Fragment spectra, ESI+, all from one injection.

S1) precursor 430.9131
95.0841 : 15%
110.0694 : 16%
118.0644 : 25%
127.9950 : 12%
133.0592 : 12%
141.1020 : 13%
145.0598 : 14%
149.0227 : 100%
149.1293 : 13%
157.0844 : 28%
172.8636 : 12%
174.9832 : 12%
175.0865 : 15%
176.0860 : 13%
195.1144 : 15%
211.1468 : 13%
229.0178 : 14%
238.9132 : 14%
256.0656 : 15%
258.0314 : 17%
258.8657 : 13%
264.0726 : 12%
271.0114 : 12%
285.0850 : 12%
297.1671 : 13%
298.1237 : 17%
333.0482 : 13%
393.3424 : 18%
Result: Small ions: 118.0644 C8H8N+. Eluted at 1.6 min.

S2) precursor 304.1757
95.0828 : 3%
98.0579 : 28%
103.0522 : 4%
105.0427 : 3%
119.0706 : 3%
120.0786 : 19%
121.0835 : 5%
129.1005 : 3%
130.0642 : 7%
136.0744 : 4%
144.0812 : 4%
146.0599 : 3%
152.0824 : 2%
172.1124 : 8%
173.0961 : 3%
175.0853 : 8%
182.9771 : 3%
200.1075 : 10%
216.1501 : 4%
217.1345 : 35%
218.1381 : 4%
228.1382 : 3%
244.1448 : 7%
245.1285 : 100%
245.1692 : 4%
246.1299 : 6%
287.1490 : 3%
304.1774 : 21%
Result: Peaks explained: 245.1285 C14H17N2O2+, 175.0853 C10H11N2O+, 172.1124 C12H14N+, 120.0786 C8H10N+. Likely N=C(N)NCCCC1NC(=O)C(Cc2ccccc2)NC1=O or a close isomer (C15H21N5O2, [M+H]+). Eluted at 1.7 min.
Structure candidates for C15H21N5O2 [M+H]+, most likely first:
  N=C(N)NCCCC1NC(=O)C(Cc2ccccc2)NC1=O, p=0.72
  not listed, p=0.28

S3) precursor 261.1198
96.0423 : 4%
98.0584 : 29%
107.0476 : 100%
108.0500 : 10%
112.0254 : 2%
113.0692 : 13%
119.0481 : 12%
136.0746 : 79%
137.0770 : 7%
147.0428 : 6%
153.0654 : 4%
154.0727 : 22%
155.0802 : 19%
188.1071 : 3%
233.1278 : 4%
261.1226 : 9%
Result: Main product ions: 136.0746 C8H10NO+, 107.0476 C7H7O+. Likely cyclo(tyrosyl-prolyl), O=C1NC(Cc2ccc(O)cc2)C(=O)N2CCCC12 or a close isomer (C14H16N2O3, [M+H]+). Eluted at 2.3 min.
Structure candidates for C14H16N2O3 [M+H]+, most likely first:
  cyclo(tyrosyl-prolyl), O=C1NC(Cc2ccc(O)cc2)C(=O)N2CCCC12, p=0.87
  O=C1NC2CCCN(C2=O)C1Cc1ccc(O)cc1, p=0.04
  not listed, p=0.09

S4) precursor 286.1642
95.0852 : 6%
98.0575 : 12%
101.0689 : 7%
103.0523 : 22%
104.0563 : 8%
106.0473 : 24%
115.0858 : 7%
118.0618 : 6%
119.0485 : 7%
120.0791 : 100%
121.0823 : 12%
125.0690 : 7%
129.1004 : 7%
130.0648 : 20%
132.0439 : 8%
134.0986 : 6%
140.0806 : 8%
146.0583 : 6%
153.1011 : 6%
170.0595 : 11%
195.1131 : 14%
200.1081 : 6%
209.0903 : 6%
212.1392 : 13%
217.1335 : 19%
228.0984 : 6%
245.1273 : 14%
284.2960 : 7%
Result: Small ions: 115.0858 C5H11N2O+, 106.0473 C3H8NO3+, 101.0689 C4H9N2O+, 95.0852 C7H11+. Candidate ion formulas, none certain: C15H20N5O+ (80% of fragment height). Eluted at 3.3 min.

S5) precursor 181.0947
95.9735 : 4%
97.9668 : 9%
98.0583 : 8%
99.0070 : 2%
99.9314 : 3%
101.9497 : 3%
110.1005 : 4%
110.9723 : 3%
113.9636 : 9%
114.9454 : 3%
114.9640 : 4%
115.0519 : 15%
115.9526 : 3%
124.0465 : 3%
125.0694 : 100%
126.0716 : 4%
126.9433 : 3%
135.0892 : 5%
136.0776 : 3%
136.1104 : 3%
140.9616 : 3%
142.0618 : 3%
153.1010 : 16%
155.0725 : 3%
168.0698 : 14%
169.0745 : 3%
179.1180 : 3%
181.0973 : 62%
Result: Ion formula probably C9H13N2O2+. This scan alone may not settle the call. Eluted at 3.4 min.

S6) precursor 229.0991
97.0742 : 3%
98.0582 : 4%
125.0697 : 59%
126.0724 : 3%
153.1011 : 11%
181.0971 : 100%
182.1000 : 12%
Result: Peaks explained: 153.1011 C8H13N2O+, 125.0697 C6H9N2O+. Tentatively cyclo(methionylpropyl), CSCCC1NC(=O)C2CCCN2C1=O or a related isomer (C10H16N2O2S, [M+H]+). Eluted at 3.5 min.
Structure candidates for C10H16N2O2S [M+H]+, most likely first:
  cyclo(methionylpropyl), CSCCC1NC(=O)C2CCCN2C1=O, p=0.60
  not listed, p=0.40

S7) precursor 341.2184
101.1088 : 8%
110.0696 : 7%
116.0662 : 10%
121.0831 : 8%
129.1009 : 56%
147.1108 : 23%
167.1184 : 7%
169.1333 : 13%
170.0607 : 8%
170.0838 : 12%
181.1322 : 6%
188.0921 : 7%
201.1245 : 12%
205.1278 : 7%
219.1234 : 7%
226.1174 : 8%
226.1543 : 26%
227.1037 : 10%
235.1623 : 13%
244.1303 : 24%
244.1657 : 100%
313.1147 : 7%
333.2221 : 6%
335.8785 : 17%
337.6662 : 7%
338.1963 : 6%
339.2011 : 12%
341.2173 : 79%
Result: Tentatively prolylprolyllysine, NCCCCC(NC(=O)C1CCCN1C(=O)C1CCCN1)C(=O)O or a related isomer (C16H28N4O4, [M+H]+). This scan alone may not settle the call. Eluted at 3.5 min.
Structure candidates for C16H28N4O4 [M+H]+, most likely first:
  prolylprolyllysine, NCCCCC(NC(=O)C1CCCN1C(=O)C1CCCN1)C(=O)O, p=0.06
  Pro-Lys-Pro, NCCCCC(NC(=O)C1CCCN1)C(=O)N1CCCC1C(=O)O, p=0.05
  not listed, p=0.89

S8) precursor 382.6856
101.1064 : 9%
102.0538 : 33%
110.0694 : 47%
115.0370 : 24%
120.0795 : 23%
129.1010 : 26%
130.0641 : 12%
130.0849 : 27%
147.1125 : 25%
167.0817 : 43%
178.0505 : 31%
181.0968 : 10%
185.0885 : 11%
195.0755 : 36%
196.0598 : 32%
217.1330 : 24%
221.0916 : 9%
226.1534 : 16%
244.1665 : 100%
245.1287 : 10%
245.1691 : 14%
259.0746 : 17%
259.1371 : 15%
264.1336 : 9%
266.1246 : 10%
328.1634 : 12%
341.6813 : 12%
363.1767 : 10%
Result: Small ions: 102.0538 C4H8NO2+, 101.1064 C5H13N2+. Eluted at 3.6 min.

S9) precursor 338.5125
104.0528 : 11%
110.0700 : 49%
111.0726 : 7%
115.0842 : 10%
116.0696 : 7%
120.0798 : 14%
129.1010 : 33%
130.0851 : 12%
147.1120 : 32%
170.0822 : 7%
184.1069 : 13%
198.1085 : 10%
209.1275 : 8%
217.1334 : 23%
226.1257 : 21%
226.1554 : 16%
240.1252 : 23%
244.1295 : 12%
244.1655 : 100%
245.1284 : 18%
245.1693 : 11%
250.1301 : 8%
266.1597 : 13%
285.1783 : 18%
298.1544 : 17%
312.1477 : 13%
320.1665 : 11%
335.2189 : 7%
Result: Small ions: 116.0696 C5H10NO2+, 115.0842 C5H11N2O+. Eluted at 3.6 min.

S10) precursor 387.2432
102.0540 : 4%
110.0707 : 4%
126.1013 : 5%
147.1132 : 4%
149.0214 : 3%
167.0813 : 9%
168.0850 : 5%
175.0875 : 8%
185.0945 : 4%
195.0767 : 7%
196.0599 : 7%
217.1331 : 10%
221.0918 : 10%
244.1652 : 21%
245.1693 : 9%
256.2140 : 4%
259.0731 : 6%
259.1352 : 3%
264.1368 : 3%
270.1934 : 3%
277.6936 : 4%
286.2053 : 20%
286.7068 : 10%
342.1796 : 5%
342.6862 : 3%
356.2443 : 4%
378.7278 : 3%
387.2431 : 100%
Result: Small ions: 102.0540 C4H8NO2+. Eluted at 3.6 min.

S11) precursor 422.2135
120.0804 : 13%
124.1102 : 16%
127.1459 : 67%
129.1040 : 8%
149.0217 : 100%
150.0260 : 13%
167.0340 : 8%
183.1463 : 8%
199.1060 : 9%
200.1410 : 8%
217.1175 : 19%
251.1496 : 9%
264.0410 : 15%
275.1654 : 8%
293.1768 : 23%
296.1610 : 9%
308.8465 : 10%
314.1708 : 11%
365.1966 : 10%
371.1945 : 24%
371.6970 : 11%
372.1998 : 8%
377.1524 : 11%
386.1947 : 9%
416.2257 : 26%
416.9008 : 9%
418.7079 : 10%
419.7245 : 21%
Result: Neutral losses: C2H7N to 377.1524. Small ions: 127.1459 C9H19+. Eluted at 3.7 min.

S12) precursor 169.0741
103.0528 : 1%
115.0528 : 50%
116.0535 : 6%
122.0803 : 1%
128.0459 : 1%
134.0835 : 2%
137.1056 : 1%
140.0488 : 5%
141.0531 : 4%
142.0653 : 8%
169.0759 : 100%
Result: Ion formula C11H9N2+; adduct and structure open. This scan alone may not settle the call. Eluted at 3.8 min.

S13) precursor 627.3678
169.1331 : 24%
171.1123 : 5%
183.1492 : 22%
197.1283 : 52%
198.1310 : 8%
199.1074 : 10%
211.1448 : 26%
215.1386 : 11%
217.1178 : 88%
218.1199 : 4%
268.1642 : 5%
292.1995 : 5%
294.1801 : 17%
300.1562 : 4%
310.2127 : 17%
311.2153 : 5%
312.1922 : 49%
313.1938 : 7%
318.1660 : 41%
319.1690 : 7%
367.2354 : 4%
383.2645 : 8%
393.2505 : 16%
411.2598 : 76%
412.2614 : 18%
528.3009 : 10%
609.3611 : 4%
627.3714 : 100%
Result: Tentatively CCC(C)C(NC(=O)C1CCCN1C(=O)C(N)C(C)C)C(=O)NC(C(=O)N1CCCC1C(=O)NC(C(=O)O)C(C)O)C(C)O or a related isomer (C29H50N6O9, [M+H]+). Eluted at 3.9 min.
Structure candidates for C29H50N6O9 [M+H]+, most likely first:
  CCC(C)C(NC(=O)C1CCCN1C(=O)C(N)C(C)C)C(=O)NC(C(=O)N1CCCC1C(=O)NC(C(=O)O)C(C)O)C(C)O, p=0.38
  CC(C)CC(NC(=O)C1CCCN1C(=O)C(N)C(C)C)C(=O)NC(C(=O)N1CCCC1C(=O)NC(C(=O)O)C(C)O)C(C)O (in silico), p=0.04
  not listed, p=0.58

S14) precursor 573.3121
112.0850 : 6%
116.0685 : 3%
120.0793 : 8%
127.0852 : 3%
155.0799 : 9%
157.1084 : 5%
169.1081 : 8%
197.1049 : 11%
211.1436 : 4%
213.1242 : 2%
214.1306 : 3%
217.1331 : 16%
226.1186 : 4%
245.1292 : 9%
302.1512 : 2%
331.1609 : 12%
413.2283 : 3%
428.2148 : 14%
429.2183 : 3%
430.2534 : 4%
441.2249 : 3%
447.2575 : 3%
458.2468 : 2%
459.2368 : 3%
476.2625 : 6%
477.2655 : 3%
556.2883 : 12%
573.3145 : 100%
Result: Assigned ions: 556.2883 C27H38N7O6+, 217.1331 C13H17N2O+. Likely formula C27H40N8O6 ([M+H]+, ion C27H41N8O6+). Class: Polypeptides. Eluted at 4.0 min.

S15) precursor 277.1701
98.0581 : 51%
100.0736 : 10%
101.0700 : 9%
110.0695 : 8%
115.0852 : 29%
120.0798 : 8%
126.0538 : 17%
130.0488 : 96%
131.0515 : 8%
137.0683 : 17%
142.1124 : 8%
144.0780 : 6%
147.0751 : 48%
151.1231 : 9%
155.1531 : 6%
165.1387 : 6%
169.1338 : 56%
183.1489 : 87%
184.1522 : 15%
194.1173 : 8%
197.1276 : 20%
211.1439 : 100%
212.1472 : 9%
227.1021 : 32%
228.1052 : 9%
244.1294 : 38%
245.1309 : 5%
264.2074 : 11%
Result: Small ions: 169.1338 C9H17N2O+, 155.1531 C9H19N2+, 151.1231 C9H15N2+, 115.0852 C5H11N2O+, 101.0700 C4H9N2O+. Eluted at 4.1 min.

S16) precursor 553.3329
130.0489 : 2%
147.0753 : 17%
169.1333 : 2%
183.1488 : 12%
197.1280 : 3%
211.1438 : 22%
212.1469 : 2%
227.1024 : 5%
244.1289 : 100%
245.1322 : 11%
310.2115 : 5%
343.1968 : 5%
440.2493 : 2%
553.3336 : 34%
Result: Main product ions: 183.1488 C10H19N2O+, 147.0753 C5H11N2O3+. Tentatively CC(C)CC(N)C(=O)N1CCCC1C(=O)NC(C(=O)N1CCCC1C(=O)NC(CCC(N)=O)C(=O)O)C(C)C or a related isomer (C26H44N6O7, [M+H]+). Eluted at 4.1 min.
Structure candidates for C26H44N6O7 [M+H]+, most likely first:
  CC(C)CC(N)C(=O)N1CCCC1C(=O)NC(C(=O)N1CCCC1C(=O)NC(CCC(N)=O)C(=O)O)C(C)C, p=0.54
  CCC(C)C(N)C(=O)N1CCCC1C(=O)NC(C(=O)N1CCCC1C(=O)NC(CCC(N)=O)C(=O)O)C(C)C (in silico), p=0.07
  not listed, p=0.39

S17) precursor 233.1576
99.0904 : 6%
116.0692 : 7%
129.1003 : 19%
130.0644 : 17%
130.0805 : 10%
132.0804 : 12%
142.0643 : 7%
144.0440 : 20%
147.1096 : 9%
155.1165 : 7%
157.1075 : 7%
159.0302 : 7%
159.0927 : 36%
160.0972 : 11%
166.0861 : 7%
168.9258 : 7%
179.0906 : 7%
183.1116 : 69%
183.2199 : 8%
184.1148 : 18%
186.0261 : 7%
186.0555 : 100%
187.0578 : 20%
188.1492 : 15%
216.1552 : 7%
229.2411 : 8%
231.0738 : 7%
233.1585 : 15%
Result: Small ions: 147.1096 C6H15N2O2+, 116.0692 C5H10NO2+, 99.0904 C5H11N2+. Eluted at 4.2 min.

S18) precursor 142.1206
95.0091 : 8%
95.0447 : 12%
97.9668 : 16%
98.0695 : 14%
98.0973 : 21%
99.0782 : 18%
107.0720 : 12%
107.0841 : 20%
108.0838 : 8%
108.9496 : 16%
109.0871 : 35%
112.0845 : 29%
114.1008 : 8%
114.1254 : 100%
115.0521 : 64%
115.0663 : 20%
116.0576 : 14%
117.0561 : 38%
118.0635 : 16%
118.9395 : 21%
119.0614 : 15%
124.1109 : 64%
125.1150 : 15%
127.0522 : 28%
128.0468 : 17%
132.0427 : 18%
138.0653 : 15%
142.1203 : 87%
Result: Neutral losses: CO to 114.1254, H2O + NH3 to 107.0841. Fragment formulas: 124.1109 C8H14N+, 114.1254 C7H16N+, 107.0841 C8H11+, 99.0782 C6H11O+, 98.0973 C6H12N+. Ion formula probably C8H16NO+. Eluted at 4.3 min.

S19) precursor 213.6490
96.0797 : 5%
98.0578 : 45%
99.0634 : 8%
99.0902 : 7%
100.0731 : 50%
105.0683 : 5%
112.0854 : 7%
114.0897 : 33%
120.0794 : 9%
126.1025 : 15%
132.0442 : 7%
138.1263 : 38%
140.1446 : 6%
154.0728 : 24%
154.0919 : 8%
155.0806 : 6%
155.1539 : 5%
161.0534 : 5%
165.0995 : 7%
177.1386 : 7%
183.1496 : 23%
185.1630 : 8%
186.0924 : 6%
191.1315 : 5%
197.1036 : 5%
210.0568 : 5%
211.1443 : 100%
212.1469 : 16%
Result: No confident match or formula. Eluted at 4.4 min.

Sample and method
Organism or sample type: Photorhabdus
Acquired on: impact
Preparation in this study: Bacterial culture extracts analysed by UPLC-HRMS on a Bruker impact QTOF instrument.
Study: Xenorhabdus Photorhabdus GoetheUni
Tags: Xenorhabdus, Photorhabus
Accession: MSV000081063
